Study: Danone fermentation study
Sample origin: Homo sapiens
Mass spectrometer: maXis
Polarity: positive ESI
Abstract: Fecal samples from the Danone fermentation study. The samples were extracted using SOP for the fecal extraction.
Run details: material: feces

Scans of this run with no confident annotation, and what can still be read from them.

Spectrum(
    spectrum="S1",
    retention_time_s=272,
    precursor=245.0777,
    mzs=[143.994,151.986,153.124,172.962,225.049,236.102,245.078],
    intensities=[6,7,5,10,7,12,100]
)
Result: Best ion formula, uncertain: C12H14NaO4+. A better scan would help confirm this.

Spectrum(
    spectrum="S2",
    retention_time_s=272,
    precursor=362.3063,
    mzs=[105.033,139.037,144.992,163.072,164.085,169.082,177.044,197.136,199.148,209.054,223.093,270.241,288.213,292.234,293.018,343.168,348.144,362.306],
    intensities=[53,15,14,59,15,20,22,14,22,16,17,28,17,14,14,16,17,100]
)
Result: Ion formula C23H40NO2+; adduct and structure open. A better scan would help confirm this. Some main peaks are unassigned, so the spectrum may be mixed.

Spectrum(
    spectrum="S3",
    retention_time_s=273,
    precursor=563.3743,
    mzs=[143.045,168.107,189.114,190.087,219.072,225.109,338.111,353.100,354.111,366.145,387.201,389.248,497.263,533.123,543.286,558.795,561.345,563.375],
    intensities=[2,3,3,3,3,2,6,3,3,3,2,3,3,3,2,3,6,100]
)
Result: Best ion formula, uncertain: C27H56NaO10+. Another ion of the same compound would help confirm this.

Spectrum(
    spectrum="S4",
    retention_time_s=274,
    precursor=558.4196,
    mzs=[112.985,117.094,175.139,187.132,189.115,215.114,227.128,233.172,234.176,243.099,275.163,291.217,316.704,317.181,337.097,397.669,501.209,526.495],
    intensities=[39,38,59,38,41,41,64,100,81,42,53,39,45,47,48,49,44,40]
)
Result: Ion formula C27H60NO10+; adduct and structure open. A better scan would help confirm this. Some main peaks are unassigned, so the spectrum may be mixed.

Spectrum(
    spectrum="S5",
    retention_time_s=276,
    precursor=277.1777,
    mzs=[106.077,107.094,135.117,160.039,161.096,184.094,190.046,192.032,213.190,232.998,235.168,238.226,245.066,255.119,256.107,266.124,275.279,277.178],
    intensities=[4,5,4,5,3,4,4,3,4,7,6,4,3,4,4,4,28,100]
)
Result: Best ion formula, uncertain: C15H26NaO3+. A better scan would help confirm this.

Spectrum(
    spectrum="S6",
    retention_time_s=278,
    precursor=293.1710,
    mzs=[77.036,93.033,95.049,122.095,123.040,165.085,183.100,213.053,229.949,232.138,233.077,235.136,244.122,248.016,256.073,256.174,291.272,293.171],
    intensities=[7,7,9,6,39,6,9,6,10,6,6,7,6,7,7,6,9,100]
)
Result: Best ion formula, uncertain: C15H26NaO4+. A better scan would help confirm this.

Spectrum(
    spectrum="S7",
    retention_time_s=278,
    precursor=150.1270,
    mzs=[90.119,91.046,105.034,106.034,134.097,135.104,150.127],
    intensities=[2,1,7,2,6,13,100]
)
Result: Best ion formula, uncertain: C10H16N+. Estimated probability 0.90.
Annotated peaks: 134.097 C9H12N+ (loss of CH4); 135.104 C9H13N+•; 150.127 C10H16N+ (precursor)

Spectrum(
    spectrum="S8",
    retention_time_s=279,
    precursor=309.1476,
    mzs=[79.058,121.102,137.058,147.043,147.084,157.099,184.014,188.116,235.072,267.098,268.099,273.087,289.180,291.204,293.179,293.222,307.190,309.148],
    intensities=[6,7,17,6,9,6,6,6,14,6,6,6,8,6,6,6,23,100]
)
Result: Best ion formula, uncertain: C20H21O3+. A better scan would help confirm this.

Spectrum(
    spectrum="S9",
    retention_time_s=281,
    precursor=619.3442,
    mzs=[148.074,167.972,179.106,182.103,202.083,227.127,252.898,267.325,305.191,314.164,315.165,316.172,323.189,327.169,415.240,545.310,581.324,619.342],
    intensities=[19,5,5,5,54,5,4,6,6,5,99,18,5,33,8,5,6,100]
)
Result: [M+Na]+ of C33H48N4O6, probably Stercobilinogen, CCC1C(=O)NC(Cc2[nH]c(Cc3[nH]c(CC4NC(=O)C(C)C4CC)c(C)c3CCC(=O)O)c(CCC(=O)O)c2C)C1C. Estimated probability 0.72.
Structure candidates for C33H48N4O6 [M+Na]+, most likely first: Stercobilinogen, CCC1C(=O)NC(Cc2[nH]c(Cc3[nH]c(CC4NC(=O)C(C)C4CC)c(C)c3CCC(=O)O)c(CCC(=O)O)c2C)C1C (0.72); not listed (0.28)
Annotated peaks: 148.074 C7H8N4+•; 179.106 C11H15O2+; 315.165 C13H23N4O5+; 316.172 C13H27NNaO6+; 619.342 C33H48N4NaO6+ (precursor)

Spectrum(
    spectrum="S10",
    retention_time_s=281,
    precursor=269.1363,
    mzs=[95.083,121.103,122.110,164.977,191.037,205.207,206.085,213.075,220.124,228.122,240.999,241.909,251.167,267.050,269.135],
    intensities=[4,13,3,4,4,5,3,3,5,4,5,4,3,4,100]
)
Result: Best ion formula, uncertain: C12H22NaO5+.

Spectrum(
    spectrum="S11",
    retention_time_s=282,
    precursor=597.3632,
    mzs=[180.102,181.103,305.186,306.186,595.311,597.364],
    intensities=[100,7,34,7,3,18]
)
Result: [M+H]+ of C33H48N4O6, probably Stercobilinogen, CCC1C(=O)NC(Cc2[nH]c(Cc3[nH]c(CC4NC(=O)C(C)C4CC)c(C)c3CCC(=O)O)c(CCC(=O)O)c2C)C1C. Estimated probability 0.72.
Structure candidates for C33H48N4O6 [M+H]+, most likely first: Stercobilinogen, CCC1C(=O)NC(Cc2[nH]c(Cc3[nH]c(CC4NC(=O)C(C)C4CC)c(C)c3CCC(=O)O)c(CCC(=O)O)c2C)C1C (0.72); not listed (0.28)
Annotated peaks: 180.102 C10H14NO2+; 305.186 C17H25N2O3+; 597.364 C33H49N4O6+ (precursor)

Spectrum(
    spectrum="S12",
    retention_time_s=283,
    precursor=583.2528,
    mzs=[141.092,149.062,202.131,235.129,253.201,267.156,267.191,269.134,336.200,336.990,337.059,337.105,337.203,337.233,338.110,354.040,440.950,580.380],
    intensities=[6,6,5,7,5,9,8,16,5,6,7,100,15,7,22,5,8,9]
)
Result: Best ion formula, uncertain: C33H35N4O6+. A better scan would help confirm this. Estimated probability 0.59.
Annotated peaks: 235.129 C9H19N2O5+; 253.201 C13H25N4O+; 267.156 C10H23N2O6+; 269.134 C21H17+; 337.203 C20H25N4O+

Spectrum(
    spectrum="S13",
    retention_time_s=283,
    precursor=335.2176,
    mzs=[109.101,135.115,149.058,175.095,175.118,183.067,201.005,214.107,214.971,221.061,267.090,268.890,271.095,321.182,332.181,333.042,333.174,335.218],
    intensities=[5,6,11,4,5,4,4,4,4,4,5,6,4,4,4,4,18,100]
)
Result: Best ion formula, uncertain: C18H32NaO4+. A better scan would help confirm this.

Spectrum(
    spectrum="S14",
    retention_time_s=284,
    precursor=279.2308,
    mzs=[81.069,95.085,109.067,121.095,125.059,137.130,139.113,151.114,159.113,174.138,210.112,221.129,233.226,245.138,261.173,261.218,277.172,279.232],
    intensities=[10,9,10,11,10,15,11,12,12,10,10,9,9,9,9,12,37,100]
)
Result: Ion formula C18H31O2+; adduct and structure open. A better scan would help confirm this.

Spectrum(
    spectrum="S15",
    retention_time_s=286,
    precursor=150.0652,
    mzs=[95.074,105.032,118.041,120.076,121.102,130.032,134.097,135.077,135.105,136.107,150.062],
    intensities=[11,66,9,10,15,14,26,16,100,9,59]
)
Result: No annotation.

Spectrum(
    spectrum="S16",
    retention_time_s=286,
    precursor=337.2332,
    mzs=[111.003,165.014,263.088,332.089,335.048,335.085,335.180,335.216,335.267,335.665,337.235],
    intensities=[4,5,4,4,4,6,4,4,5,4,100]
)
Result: Best ion formula, uncertain: C18H34NaO4+. A better scan would help confirm this.

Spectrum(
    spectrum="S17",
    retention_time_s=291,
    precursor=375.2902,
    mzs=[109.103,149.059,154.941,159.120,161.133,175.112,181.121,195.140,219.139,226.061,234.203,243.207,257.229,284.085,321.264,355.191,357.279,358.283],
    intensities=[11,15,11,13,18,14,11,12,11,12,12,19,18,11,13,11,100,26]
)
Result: Ion formula C24H39O3+; adduct and structure open.

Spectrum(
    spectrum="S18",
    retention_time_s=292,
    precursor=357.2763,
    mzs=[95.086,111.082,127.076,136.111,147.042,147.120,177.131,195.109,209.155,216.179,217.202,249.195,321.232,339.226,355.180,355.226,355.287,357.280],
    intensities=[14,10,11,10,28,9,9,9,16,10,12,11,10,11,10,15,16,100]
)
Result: Best ion formula, uncertain: C24H37O2+. A better scan would help confirm this.

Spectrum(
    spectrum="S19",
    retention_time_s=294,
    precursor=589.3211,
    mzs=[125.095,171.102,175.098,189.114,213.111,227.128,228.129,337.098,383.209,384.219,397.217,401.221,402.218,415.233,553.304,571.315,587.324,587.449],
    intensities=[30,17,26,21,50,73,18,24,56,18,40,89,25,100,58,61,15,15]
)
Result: Ion formula C29H49O12+; adduct and structure open. A better scan would help confirm this.

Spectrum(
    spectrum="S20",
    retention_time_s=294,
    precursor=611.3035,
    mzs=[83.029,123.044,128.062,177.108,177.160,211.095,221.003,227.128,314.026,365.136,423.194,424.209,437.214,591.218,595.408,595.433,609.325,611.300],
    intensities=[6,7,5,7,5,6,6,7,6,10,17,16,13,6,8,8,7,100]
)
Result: Ion formula C29H48NaO12+; adduct and structure open. A better scan would help confirm this.

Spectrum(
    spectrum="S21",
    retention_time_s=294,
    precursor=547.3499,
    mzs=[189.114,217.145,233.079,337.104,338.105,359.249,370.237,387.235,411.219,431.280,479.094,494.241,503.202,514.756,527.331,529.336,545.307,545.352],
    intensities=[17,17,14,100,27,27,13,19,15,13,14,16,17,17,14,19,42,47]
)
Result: Best ion formula, uncertain: C28H51O10+. A better scan would help confirm this. Some main peaks are unassigned, so the spectrum may be mixed.

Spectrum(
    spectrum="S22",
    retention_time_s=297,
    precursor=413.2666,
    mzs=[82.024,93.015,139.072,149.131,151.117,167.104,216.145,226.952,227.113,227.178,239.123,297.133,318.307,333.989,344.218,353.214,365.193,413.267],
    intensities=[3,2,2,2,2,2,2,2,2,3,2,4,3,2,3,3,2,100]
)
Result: Best ion formula, uncertain: C24H38NaO4+. A better scan would help confirm this.

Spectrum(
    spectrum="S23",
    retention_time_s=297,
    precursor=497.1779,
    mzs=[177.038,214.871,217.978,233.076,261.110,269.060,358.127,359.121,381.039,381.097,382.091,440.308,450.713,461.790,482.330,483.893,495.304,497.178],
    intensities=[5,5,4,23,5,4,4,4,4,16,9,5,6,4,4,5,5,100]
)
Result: Best ion formula, uncertain: C25H30NaO9+. A better scan would help confirm this.

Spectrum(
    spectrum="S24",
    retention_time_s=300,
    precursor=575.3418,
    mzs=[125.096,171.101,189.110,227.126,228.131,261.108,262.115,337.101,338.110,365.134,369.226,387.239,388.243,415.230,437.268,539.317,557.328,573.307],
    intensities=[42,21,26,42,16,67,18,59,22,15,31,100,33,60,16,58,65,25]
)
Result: Best ion formula, uncertain: C29H51O11+. A better scan would help confirm this.

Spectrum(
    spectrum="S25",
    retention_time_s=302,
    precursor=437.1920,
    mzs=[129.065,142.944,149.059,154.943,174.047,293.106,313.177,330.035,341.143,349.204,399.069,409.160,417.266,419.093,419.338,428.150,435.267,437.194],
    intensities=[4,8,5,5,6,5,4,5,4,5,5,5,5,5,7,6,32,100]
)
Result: Losses from the precursor: C2H4 to 409.160. Fragments with one fitting formula: 129.065 C5H9N2O2+.
